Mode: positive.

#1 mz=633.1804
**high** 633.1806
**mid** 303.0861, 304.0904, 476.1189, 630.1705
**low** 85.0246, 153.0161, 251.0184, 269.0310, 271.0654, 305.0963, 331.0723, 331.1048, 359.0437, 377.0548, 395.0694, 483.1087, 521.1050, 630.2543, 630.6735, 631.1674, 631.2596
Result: [M+Na]+ of C28H34O15; probably COc1cc(C2CC(=O)c3c(O)cc(OC4OC(CO)C(O)C(O)C4OC4OC(C)C(O)C(O)C4O)cc3O2)ccc1O or a near isomer. RT = 160 s.
Ranked candidates for C28H34O15 [M+Na]+: Hesperidin, COc1ccc(C2CC(=O)c3c(O)cc(OC4OC(COC5OC(C)C(O)C(O)C5O)C(O)C(O)C4O)cc3O2)cc1O 0.30 | Neohesperidin, COc1ccc(C2CC(=O)c3c(O)cc(OC4OC(CO)C(O)C(O)C4OC4OC(C)C(O)C(O)C4O)cc3O2)cc1O 0.09 | Clematin, COc1cc(C2CC(=O)c3c(O)cc(OC4OC(COC5OC(C)C(O)C(O)C5O)C(O)C(O)C4O)cc3O2)ccc1O 0.07 | COc1cc(C2CC(=O)c3c(O)cc(OC4OC(CO)C(O)C(O)C4OC4OC(C)C(O)C(O)C4O)cc3O2)ccc1O 0.05 | COc1ccc(C=CC(=O)c2c(O)cc(OC3OC(CO)C(O)C(O)C3OC3OC(C)C(O)C(O)C3O)cc2O)cc1O 0.04 | not listed 0.45

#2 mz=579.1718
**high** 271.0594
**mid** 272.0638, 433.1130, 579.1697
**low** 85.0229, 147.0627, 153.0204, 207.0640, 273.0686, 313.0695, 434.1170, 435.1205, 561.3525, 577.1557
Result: Neutral losses: C6H10O4 to 433.1130. Tentatively Isorhoifolin, CC1OC(OCC2OC(Oc3cc(O)c4c(=O)cc(-c5ccc(O)cc5)oc4c3)C(O)C(O)C2O)C(O)C(O)C1O or a related isomer (C27H30O14, [M+H]+). RT = 157 s.
Ranked candidates for C27H30O14 [M+H]+: Isorhoifolin, CC1OC(OCC2OC(Oc3cc(O)c4c(=O)cc(-c5ccc(O)cc5)oc4c3)C(O)C(O)C2O)C(O)C(O)C1O 0.68 | not listed 0.32

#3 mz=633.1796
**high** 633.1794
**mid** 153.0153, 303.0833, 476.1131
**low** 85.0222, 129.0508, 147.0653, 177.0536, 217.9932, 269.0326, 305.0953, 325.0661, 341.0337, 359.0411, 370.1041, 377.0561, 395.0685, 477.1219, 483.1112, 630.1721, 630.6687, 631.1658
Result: [M+Na]+ of C28H34O15; probably COc1cc(C2CC(=O)c3c(O)cc(OC4OC(CO)C(O)C(O)C4OC4OC(C)C(O)C(O)C4O)cc3O2)ccc1O or a near isomer. RT = 161 s.
Ranked candidates for C28H34O15 [M+Na]+: Hesperidin, COc1ccc(C2CC(=O)c3c(O)cc(OC4OC(COC5OC(C)C(O)C(O)C5O)C(O)C(O)C4O)cc3O2)cc1O 0.30 | Neohesperidin, COc1ccc(C2CC(=O)c3c(O)cc(OC4OC(CO)C(O)C(O)C4OC4OC(C)C(O)C(O)C4O)cc3O2)cc1O 0.09 | Clematin, COc1cc(C2CC(=O)c3c(O)cc(OC4OC(COC5OC(C)C(O)C(O)C5O)C(O)C(O)C4O)cc3O2)ccc1O 0.07 | COc1cc(C2CC(=O)c3c(O)cc(OC4OC(CO)C(O)C(O)C4OC4OC(C)C(O)C(O)C4O)cc3O2)ccc1O 0.05 | COc1ccc(C=CC(=O)c2c(O)cc(OC3OC(CO)C(O)C(O)C3OC3OC(C)C(O)C(O)C3O)cc2O)cc1O 0.04 | not listed 0.45

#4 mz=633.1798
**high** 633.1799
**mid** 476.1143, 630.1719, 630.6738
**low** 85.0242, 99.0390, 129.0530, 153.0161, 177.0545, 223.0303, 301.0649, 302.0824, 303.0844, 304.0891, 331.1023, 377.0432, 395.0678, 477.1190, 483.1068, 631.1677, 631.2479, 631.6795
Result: Tentatively Neohesperidin, COc1ccc(C2CC(=O)c3c(O)cc(OC4OC(CO)C(O)C(O)C4OC4OC(C)C(O)C(O)C4O)cc3O2)cc1O or a related isomer (C28H34O15, [M+Na]+). RT = 162 s.
Ranked candidates for C28H34O15 [M+Na]+: Clematin, COc1cc(C2CC(=O)c3c(O)cc(OC4OC(COC5OC(C)C(O)C(O)C5O)C(O)C(O)C4O)cc3O2)ccc1O 0.07 | Hesperidin, COc1ccc(C2CC(=O)c3c(O)cc(OC4OC(COC5OC(C)C(O)C(O)C5O)C(O)C(O)C4O)cc3O2)cc1O 0.06 | Neohesperidin, COc1ccc(C2CC(=O)c3c(O)cc(OC4OC(CO)C(O)C(O)C4OC4OC(C)C(O)C(O)C4O)cc3O2)cc1O 0.03 | not listed 0.84

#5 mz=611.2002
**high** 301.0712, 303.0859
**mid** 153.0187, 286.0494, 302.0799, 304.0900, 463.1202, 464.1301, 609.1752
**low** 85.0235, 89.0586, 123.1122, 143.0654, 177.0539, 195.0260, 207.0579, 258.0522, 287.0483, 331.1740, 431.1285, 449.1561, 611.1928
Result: [M+H]+ of C28H34O15; probably Hesperidin, COc1ccc(C2CC(=O)c3c(O)cc(OC4OC(COC5OC(C)C(O)C(O)C5O)C(O)C(O)C4O)cc3O2)cc1O or a near isomer. RT = 174 s.
Ranked candidates for C28H34O15 [M+H]+: Hesperidin, COc1ccc(C2CC(=O)c3c(O)cc(OC4OC(COC5OC(C)C(O)C(O)C5O)C(O)C(O)C4O)cc3O2)cc1O 0.33 | Neohesperidin, COc1ccc(C2CC(=O)c3c(O)cc(OC4OC(CO)C(O)C(O)C4OC4OC(C)C(O)C(O)C4O)cc3O2)cc1O 0.04 | Clematin, COc1cc(C2CC(=O)c3c(O)cc(OC4OC(COC5OC(C)C(O)C(O)C5O)C(O)C(O)C4O)cc3O2)ccc1O 0.04 | COc1ccc(C=CC(=O)c2c(O)cc(OC3OC(CO)C(O)C(O)C3OC3OC(C)C(O)C(O)C3O)cc2O)cc1O 0.04 | not listed 0.55

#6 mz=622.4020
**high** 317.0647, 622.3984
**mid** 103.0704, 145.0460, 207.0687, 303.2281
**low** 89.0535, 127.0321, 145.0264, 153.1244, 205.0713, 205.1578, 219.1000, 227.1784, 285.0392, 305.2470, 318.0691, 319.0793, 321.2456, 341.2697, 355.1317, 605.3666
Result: Ion formula probably C27H60NO14+. A better scan would help confirm this. RT = 170 s

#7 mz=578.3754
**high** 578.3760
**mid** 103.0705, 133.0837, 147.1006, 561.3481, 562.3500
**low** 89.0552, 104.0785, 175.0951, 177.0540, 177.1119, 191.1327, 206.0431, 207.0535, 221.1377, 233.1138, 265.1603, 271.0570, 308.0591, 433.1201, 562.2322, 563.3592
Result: Neutral losses: NH3 to 561.3481. [M+NH4]+ of C25H52O13; best candidate, uncertain: COCCOCCOCCOCCOCCOCCOCCOCCOCCOCCOCCOCCO. Likely class: Organooxygen compounds. RT = 167 s.
Ranked candidates for C25H52O13 [M+NH4]+: COCCOCCOCCOCCOCCOCCOCCOCCOCCOCCOCCOCCO 0.50 | not listed 0.50

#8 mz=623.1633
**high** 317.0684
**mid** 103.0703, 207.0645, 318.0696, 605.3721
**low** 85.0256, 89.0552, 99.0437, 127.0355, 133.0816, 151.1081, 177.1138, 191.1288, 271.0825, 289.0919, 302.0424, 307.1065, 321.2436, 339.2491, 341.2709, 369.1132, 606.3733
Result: Tentatively COc1cc(-c2oc3cc(O)cc(O)c3c(=O)c2OC2OC(COC(=O)CC(C)(O)CC(=O)O)C(O)C(O)C2O)ccc1O or a related isomer (C28H30O16, [M+H]+). A better scan would help confirm this. RT = 173 s.
Ranked candidates for C28H30O16 [M+H]+: COc1cc(-c2oc3cc(O)cc(O)c3c(=O)c2OC2OC(COC(=O)CC(C)(O)CC(=O)O)C(O)C(O)C2O)ccc1O 0.52 | not listed 0.48

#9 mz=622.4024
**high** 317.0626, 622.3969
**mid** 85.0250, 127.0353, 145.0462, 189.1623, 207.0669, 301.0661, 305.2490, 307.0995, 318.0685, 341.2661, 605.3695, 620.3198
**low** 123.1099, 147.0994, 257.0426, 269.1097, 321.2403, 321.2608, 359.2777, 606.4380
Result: Ion formula probably C27H60NO14+. A better scan would help confirm this. RT = 169 s

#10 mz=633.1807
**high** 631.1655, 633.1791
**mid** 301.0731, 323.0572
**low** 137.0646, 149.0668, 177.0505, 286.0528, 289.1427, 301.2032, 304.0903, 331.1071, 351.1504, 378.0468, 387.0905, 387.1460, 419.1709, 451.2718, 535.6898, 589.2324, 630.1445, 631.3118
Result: Ion formula probably C28H34NaO15+. A better scan would help confirm this. RT = 168 s

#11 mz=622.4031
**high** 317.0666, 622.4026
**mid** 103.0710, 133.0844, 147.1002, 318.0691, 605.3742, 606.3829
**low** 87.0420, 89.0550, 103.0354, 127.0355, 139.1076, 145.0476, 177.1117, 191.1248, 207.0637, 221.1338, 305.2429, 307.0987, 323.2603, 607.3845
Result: Neutral losses: NH3 to 605.3742. Fragment formulas: 605.3742 C27H57O14+, 207.0637 C11H11O4+, 177.1117 C8H17O4+, 147.1002 C7H15O3+, 145.0476 C6H9O4+, 133.0844 C6H13O3+. Ion formula probably C27H60NO14+. RT = 174 s

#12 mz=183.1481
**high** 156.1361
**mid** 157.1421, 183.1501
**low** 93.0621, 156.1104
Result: Neutral losses: HCN to 156.1361. The ion is C10H19N2O+. A better scan would help confirm this. Much of the strong signal is not assigned to this ion. RT = 175 s

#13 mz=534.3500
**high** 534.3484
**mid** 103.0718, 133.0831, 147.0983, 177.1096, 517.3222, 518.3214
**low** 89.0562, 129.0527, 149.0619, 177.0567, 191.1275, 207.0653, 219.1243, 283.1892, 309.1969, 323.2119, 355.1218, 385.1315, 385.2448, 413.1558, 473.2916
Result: Neutral losses: NH3 to 517.3222. Ion formula probably C23H52NO12+. A better scan would help confirm this. RT = 160 s

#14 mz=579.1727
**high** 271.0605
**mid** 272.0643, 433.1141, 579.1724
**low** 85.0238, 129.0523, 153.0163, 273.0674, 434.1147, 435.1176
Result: Neutral losses: C6H10O4 to 433.1141. Fragment formulas: 433.1141 C21H21O10+, 271.0605 C15H11O5+. Tentatively Isorhoifolin, CC1OC(OCC2OC(Oc3cc(O)c4c(=O)cc(-c5ccc(O)cc5)oc4c3)C(O)C(O)C2O)C(O)C(O)C1O or a related isomer (C27H30O14, [M+H]+). RT = 159 s.
Ranked candidates for C27H30O14 [M+H]+: Isorhoifolin, CC1OC(OCC2OC(Oc3cc(O)c4c(=O)cc(-c5ccc(O)cc5)oc4c3)C(O)C(O)C2O)C(O)C(O)C1O 0.68 | not listed 0.32

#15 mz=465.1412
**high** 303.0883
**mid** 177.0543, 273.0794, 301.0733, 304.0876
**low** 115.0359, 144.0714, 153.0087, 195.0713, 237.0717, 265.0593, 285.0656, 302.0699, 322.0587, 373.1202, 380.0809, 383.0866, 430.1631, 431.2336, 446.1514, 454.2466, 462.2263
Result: Neutral losses: C6H10O5 to 303.0883. Assigned ions: 301.0733 C9H17O11+, 273.0794 C8H17O10+, 177.0543 C10H9O3+. Ion formula probably C22H25O11+. RT = 167 s

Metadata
Organism: Citrus sinensis
MS platform: maXis 4G
This injection: material: leaf; extract: ethanol (100%)
Study: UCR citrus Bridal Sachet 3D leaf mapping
Tags: citrus, orange, HLB, greening, leaf
